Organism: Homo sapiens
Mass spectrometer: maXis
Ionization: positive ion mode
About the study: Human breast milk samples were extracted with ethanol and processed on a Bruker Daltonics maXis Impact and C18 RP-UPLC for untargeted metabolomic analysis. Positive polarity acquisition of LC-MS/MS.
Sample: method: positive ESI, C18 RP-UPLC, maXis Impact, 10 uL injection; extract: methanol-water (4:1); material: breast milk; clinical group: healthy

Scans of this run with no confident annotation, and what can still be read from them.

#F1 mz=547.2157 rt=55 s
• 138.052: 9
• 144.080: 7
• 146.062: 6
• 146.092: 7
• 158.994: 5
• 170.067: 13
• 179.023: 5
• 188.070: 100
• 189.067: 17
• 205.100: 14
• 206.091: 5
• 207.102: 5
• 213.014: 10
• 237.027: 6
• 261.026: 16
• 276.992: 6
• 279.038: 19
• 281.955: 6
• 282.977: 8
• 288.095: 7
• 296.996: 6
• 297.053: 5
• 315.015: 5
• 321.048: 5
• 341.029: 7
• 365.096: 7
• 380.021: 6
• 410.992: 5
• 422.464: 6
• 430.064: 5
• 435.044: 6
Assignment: Fragments with one fitting formula: 146.092 C5H12N3O2+, 144.080 C10H10N+.

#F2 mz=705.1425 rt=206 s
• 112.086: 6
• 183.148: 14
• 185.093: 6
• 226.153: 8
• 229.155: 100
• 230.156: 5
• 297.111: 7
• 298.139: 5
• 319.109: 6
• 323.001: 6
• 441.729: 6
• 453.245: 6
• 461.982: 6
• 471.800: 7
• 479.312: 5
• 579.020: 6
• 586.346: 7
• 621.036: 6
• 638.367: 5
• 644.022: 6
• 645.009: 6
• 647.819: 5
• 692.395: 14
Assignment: Unassigned.

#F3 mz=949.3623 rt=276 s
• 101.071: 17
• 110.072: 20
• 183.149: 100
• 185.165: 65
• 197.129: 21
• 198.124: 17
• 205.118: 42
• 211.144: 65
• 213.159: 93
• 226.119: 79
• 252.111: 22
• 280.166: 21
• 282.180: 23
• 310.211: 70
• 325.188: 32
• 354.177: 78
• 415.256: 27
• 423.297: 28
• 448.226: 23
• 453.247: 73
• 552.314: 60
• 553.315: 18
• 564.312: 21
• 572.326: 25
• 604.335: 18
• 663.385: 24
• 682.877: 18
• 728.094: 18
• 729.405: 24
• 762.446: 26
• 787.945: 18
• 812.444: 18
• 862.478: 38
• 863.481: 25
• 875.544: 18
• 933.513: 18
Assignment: Fragments with one fitting formula: 101.071 C4H9N2O+.
